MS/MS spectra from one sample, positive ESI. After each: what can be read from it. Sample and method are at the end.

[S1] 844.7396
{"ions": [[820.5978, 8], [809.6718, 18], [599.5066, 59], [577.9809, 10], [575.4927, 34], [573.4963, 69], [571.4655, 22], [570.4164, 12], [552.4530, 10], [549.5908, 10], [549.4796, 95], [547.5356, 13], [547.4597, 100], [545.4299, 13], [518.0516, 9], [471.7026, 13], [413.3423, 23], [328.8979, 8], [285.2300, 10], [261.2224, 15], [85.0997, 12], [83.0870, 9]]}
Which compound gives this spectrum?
The ion is C53H98NO6+. Retention 9.8 min.

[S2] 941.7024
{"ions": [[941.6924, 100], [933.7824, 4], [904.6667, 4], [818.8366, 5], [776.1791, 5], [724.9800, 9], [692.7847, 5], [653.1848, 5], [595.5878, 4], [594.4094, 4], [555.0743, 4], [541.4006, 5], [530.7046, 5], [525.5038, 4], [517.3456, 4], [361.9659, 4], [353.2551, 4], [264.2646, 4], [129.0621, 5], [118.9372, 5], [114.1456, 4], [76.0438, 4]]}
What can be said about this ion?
The ion is C59H98KO6+. Another ion of the same compound would help confirm this. Retention 9.7 min.

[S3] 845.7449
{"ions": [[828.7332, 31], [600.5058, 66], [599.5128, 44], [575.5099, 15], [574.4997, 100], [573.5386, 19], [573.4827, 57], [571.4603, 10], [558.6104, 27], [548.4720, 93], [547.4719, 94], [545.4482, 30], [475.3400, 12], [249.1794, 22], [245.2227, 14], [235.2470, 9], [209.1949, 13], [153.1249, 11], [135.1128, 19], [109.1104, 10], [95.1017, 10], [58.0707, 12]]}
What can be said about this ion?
The ion is C53H98NO6+. The selected precursor is its M+1 isotope peak. Retention 9.7 min.

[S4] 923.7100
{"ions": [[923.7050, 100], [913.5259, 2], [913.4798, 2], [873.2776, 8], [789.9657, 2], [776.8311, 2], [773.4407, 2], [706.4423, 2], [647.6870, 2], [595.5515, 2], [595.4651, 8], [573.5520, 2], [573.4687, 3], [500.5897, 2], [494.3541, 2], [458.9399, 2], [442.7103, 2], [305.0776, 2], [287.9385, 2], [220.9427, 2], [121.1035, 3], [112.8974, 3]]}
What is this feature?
Best ion formula, uncertain: C59H96NaO6+. Another ion of the same compound would help confirm this. Retention 9.4 min.

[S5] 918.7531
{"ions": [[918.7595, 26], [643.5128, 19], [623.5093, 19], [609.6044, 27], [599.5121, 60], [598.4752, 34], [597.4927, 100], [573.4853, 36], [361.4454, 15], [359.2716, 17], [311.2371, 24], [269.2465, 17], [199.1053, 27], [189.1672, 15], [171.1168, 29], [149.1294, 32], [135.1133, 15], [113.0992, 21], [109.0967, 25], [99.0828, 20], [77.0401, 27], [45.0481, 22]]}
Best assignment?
Best ion formula, uncertain: C59H100NO6+. Retention 9.4 min.

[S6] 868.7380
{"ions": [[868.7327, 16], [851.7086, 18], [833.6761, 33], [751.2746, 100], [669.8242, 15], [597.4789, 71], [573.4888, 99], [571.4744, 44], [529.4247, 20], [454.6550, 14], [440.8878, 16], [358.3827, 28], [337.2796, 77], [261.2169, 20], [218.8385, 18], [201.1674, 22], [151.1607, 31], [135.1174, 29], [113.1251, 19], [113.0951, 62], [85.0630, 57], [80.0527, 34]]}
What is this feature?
The ion is C55H98NO6+. Much of the strong signal is not assigned to this ion. Retention 9.4 min.

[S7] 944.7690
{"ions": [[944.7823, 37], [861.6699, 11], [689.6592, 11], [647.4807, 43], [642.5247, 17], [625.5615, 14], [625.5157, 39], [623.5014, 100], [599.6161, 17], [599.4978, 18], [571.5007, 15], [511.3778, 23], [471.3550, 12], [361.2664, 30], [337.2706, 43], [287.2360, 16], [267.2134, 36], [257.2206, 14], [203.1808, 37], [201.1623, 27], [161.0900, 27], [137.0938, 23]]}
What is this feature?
C61H102NO6+; most likely C61H98O6 as [M+NH4]+. No structure assigned. Retention 9.6 min.

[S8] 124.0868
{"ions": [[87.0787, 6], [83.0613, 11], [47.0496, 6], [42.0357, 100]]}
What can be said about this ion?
[M+H]+ of C6H9N3, probably 3,3'-Iminobispropanenitrile, N#CCCNCCC#N. Much of the strong signal is not assigned to this ion. Retention 9.4 min.

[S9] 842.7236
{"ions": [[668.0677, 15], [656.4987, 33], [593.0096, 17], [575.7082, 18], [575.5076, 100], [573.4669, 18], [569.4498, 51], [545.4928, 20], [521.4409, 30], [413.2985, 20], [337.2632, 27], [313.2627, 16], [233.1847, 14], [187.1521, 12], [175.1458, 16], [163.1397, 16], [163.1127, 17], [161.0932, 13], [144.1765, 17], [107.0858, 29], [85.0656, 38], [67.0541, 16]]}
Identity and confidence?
The ion is C53H96NO6+. Retention 9.6 min.

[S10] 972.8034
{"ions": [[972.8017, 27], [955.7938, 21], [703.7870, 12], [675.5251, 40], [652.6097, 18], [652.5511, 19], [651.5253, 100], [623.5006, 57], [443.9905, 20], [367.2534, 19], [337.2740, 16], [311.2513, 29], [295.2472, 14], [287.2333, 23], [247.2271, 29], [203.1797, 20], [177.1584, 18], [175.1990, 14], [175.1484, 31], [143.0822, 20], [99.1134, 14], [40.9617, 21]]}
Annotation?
The ion is C63H106NO6+. Retention 9.9 min.

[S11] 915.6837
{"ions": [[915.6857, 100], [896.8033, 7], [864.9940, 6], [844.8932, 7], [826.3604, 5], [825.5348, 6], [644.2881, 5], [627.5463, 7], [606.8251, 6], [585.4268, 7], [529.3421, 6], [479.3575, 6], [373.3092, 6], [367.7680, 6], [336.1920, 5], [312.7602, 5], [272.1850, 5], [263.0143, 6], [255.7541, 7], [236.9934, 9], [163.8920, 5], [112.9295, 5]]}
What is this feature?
The ion is C57H96KO6+. Another ion of the same compound would help confirm this. Retention 9.6 min.

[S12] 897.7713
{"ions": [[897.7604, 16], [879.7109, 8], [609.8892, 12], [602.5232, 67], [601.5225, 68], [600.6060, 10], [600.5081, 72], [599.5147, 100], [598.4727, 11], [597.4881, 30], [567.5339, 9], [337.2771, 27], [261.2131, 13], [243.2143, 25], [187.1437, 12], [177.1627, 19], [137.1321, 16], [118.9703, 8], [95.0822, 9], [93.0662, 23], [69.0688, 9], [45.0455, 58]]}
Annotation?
Best ion formula, uncertain: C57H102NO6+. The selected precursor is its M+1 isotope peak. Retention 9.9 min.

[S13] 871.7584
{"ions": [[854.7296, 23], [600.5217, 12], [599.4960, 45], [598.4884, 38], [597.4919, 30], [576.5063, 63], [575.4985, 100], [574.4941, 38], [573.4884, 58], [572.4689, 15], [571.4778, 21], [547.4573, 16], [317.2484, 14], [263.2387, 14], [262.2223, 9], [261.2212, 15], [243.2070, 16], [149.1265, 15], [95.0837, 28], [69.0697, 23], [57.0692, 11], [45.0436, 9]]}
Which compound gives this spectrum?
The ion is C55H100NO6+. The selected precursor is its M+1 isotope peak. Retention 9.8 min.

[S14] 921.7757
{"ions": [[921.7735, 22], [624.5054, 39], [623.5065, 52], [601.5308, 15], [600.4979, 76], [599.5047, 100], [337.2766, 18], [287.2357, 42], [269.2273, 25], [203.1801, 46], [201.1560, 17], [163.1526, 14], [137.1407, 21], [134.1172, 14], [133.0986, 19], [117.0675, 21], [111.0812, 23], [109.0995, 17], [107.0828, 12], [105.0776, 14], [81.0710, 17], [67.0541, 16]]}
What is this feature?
The ion is C59H102NO6+. The selected precursor is its M+1 isotope peak. Retention 9.7 min.

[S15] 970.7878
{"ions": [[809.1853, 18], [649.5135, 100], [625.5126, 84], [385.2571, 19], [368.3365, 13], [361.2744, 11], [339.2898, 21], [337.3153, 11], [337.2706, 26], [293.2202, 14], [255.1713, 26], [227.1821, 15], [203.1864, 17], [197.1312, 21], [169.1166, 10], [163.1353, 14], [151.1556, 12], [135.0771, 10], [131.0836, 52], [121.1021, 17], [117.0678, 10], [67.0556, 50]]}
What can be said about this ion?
The ion is C63H104NO6+. Retention 9.7 min.

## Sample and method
Sample origin: Rattus norvegicus
Method: lipidomics CSH MS/MS positive
Material: plasma
Treatment: whole grain + resistant starch
Group: pooled sample per diet group
Data set: Metabolomics Workbench ST000343 - GNPS - Modification of metabolites by gut microbiota in response to diet
Keywords: Metabolomics Workbench, ST000343, Case-Control (3 groups)
